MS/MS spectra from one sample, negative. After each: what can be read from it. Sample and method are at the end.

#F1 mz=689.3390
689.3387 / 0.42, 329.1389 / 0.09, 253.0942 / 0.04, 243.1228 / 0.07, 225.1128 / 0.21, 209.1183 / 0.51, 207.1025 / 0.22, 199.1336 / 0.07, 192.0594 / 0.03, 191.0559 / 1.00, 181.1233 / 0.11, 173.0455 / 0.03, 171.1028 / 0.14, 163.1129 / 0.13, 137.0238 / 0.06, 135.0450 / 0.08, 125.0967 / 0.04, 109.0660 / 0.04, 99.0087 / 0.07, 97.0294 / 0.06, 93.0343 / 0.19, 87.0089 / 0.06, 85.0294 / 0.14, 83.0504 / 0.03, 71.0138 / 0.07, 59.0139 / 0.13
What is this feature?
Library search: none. Tentative formulas, best first: C33H53O15-, score 0.67; C34H49N4O11-, score 0.11. If C33H53O15-: main product ions: 329.1389 C19H21O5-, 243.1228 C12H19O5-, 225.1128 C12H17O4-, 209.1183 C12H17O3-, 207.1025 C12H15O3-, 199.1336 C11H19O3-, 191.0559 C7H11O6-, 181.1233 C11H17O2-, 171.1028 C9H15O3-, 163.1129 C11H15O-, 137.0238 C7H5O3-, 135.0450 C8H7O2-, 99.0087 C4H3O3-, 97.0294 C5H5O2-, 93.0343 C6H5O-, 87.0089 C3H3O3-, 85.0294 C4H5O2-, 71.0138 C3H3O2-, 59.0139 C2H3O2-. CE 27.5.

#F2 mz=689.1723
527.1403 / 0.12 (C23H27O14- loss of C9H6O3), 353.0877 / 0.10 (C16H17O9-), 191.0560 / 1.00 (C7H11O6-), 173.0453 / 0.04 (C7H9O5-), 161.0241 / 0.04, 93.0344 / 0.04, 85.0294 / 0.05 (C4H5O2-)
Annotation?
Tentative composition C32H33O17-. CE 27.5.
Chance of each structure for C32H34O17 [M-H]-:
O=C(C=Cc1ccc(O)c(O)c1)OC1CC(O)(C(=O)OC2(C(=O)O)CC(O)C(O)C(OC(=O)C=Cc3ccc(O)c(O)c3)C2)CC(O)C1O (0.24)
not listed (0.76)

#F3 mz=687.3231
687.3232 / 1.00 (C33H51O15- precursor), 477.1987 / 0.04 (C21H33O12-), 253.0924 / 0.05 (C9H17O8-), 241.1082 / 0.04 (C12H17O5-), 227.1293 / 0.03, 209.1182 / 0.80 (C12H17O3-), 197.1182 / 0.94 (C11H17O3-), 191.0558 / 0.07 (C7H11O6-), 179.1074 / 0.11 (C11H15O2-), 165.1286 / 0.05 (C11H17O-), 163.1127 / 0.07 (C11H15O-), 161.0970 / 0.05 (C11H13O-), 151.1125 / 0.04, 125.0972 / 0.04 (C8H13O-), 113.0243 / 0.03, 101.0241 / 0.05 (C4H5O3-), 89.0244 / 0.05 (C3H5O3-), 85.0295 / 0.04, 83.0502 / 0.08 (C5H7O-), 71.0137 / 0.07 (C3H3O2-), 69.0344 / 0.07 (C4H5O-), 59.0137 / 0.10 (C2H3O2-)
What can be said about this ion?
Ion C33H51O15-, likely [M-H]- of C33H52O15; structure open. CE 27.5.

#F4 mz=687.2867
337.0929 / 0.32 (C16H17O8-), 191.0560 / 0.26 (C7H11O6-), 173.0452 / 1.00 (C7H9O5-), 163.0399 / 0.23 (C9H7O3-), 155.0347 / 0.05 (C7H7O4-), 137.0244 / 0.05 (C7H5O3-), 119.0500 / 0.18 (C8H7O-), 111.0451 / 0.08 (C6H7O2-), 93.0344 / 0.38 (C6H5O-), 85.0293 / 0.04, 71.0135 / 0.04, 67.0188 / 0.06 (C4H3O-)
What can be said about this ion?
Tentative composition C32H47O16-. CE 27.5.

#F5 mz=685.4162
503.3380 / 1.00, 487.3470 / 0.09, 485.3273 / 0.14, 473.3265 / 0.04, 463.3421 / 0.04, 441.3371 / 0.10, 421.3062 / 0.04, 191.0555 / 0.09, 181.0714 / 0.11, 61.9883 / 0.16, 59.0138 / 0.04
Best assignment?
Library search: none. Tentative formulas, best first: C37H57N4O8-, score 0.10. CE 27.5.

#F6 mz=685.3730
685.3726 / 0.27 (C36H58ClO10- precursor), 488.3475 / 0.04, 487.3430 / 1.00 (C30H47O5- loss of C6H11ClO5), 485.3275 / 0.05 (C30H45O5-), 279.2325 / 0.05 (C18H31O2-), 197.0222 / 0.05 (C6H10ClO5-), 191.0560 / 0.06 (C7H11O6-), 61.9882 / 0.04, 59.0138 / 0.04 (C2H3O2-)
Identity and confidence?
[M+Cl]- of C36H58O10; probably CC1(C)CCC2(C(=O)OC3OC(CO)C(O)C(O)C3O)CCC3(C)C(=CCC4C5(C)CC(O)C(O)C(C)(C)C5CCC43C)C2C1O or a near isomer. CE 27.5.
Chance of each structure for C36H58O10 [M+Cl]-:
Rosamultin, CC1CCC2(C(=O)OC3OC(CO)C(O)C(O)C3O)CCC3(C)C(=CCC4C5(C)CC(O)C(O)C(C)(C)C5CCC43C)C2C1(C)O (0.28)
Pedunculoside, CC1CCC2(C(=O)OC3OC(CO)C(O)C(O)C3O)CCC3(C)C(=CCC4C5(C)CCC(O)C(C)(CO)C5CCC43C)C2C1(C)O (0.14)
CC1(C)CCC2(C(=O)OC3OC(CO)C(O)C(O)C3O)CCC3(C)C(=CCC4C5(C)CC(O)C(O)C(C)(C)C5CCC43C)C2C1O (0.04)
CC1(C)CCC2(C(=O)OC3OC(CO)C(O)C(O)C3O)CCC3(C)C(=CCC4C5(C)CCC(O)C(C)(CO)C5CCC43C)C2C1O (0.03)
not listed (0.51)

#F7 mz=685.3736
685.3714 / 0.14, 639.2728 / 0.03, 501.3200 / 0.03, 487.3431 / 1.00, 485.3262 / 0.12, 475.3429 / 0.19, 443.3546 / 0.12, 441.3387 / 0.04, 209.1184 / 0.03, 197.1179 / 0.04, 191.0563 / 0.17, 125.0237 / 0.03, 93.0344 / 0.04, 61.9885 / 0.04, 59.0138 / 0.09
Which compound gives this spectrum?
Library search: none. Tentative formulas, best first: C34H57N2O10S-, score 0.10. Fragments with one fitting formula: 59.0138 C2H3O2-. CE 27.5.

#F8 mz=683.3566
683.3565 / 0.23 (C36H56ClO10- precursor), 501.3233 / 0.04, 485.3273 / 1.00 (C30H45O5- loss of C6H11ClO5), 467.3169 / 0.14 (C30H43O4-), 197.0226 / 0.04
Identity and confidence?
Ion C36H56ClO10-, likely [M+Cl]- of C36H56O10; structure open. Likely class: Prenol lipids. CE 27.5.

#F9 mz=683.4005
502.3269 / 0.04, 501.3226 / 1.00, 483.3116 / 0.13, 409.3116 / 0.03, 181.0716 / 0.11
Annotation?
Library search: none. Tentative formulas, best first: C37H55N4O8-, score 0.13. CE 27.5.

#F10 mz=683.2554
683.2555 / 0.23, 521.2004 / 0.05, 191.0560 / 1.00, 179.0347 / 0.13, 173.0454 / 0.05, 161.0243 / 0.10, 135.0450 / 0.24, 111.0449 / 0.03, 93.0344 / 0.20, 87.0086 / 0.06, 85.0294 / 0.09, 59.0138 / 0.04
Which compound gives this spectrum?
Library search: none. Tentative formulas, best first: C32H43O16-, score 0.74. Top candidate: [M-H]- of C32H44O16. If C32H43O16-: fragments: 521.2004 C26H33O11-, 191.0560 C7H11O6-, 179.0347 C9H7O4-, 173.0454 C7H9O5-, 161.0243 C9H5O3-, 135.0450 C8H7O2-, 93.0344 C6H5O-, 87.0086 C3H3O3-, 85.0294 C4H5O2-. CE 27.5.

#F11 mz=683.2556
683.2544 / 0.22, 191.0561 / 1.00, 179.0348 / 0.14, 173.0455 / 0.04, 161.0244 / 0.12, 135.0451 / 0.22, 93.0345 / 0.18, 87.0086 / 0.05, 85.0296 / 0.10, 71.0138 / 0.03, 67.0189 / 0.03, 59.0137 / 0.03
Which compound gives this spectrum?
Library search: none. Tentative formulas, best first: C32H43O16-, score 0.70. Top candidate: [M-H]- of C32H44O16. If C32H43O16-: fragments: 191.0561 C7H11O6-, 179.0348 C9H7O4-, 173.0455 C7H9O5-, 161.0244 C9H5O3-, 135.0451 C8H7O2-, 93.0345 C6H5O-, 87.0086 C3H3O3-, 85.0296 C4H5O2-. CE 27.5.

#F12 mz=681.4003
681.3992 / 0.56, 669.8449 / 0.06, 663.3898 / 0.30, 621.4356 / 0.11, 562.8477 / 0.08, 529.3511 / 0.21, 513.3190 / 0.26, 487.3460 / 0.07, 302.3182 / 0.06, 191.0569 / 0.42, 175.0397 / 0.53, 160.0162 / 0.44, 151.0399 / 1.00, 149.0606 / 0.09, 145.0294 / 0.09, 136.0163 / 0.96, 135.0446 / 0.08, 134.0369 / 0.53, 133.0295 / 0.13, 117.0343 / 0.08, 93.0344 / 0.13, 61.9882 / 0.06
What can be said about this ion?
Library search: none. Tentative formulas, best first: C41H53N4O5-, score 0.31. Losses from the precursor: H2O to 663.3898. Fragments with one fitting formula: 93.0344 C6H5O-. CE 27.5.

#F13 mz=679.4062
635.3119 / 0.03, 633.4004 / 1.00 (C36H57O9- loss of CH2O2), 619.3782 / 0.03, 615.3878 / 0.11 (C36H55O8- loss of CH2O2 + H2O), 601.3762 / 0.17 (C35H53O8- loss of C2H6O3), 547.3273 / 0.03, 471.3459 / 0.04, 217.0137 / 0.13, 191.0562 / 0.05 (C7H11O6-), 189.0192 / 0.04, 119.0345 / 0.08 (C4H7O4-), 113.0243 / 0.09 (C5H5O3-), 101.0242 / 0.10 (C4H5O3-), 89.0245 / 0.12 (C3H5O3-), 85.0295 / 0.10 (C4H5O2-), 71.0138 / 0.18 (C3H3O2-), 61.9884 / 0.04, 59.0138 / 0.56 (C2H3O2-)
Annotation?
Tentative composition C37H59O11-. Likely class: Prenol lipids. CE 27.5.

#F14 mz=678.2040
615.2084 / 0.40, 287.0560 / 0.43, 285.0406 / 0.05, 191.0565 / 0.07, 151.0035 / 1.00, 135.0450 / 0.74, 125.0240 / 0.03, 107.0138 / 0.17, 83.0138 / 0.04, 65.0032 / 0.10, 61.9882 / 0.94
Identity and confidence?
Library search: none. Tentative formulas, best first: C31H36NO16-, score 0.68. If C31H36NO16-: peaks explained: 287.0560 C15H11O6-, 285.0406 C15H9O6-, 191.0565 C7H11O6-, 135.0450 C8H7O2-, 65.0032 C4HO-. CE 27.5.

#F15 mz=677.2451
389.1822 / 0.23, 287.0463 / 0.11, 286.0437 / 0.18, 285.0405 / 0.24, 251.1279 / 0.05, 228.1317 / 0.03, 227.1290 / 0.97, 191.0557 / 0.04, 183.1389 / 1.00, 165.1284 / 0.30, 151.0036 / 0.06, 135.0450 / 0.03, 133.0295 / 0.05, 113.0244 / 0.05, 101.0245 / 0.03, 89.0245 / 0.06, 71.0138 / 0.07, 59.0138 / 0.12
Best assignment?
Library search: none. Tentative formulas, best first: C34H37N4O11-, score 0.22. Fragments with one fitting formula: 165.1284 C11H17O-, 89.0245 C3H5O3-, 71.0138 C3H3O2-, 59.0138 C2H3O2-. CE 27.5.

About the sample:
Source given for the study: Nerium oleander
MS platform: Q Exactive
Dataset: Reference metabolome of Nerium oleander, several tissues, redundant spectra removed
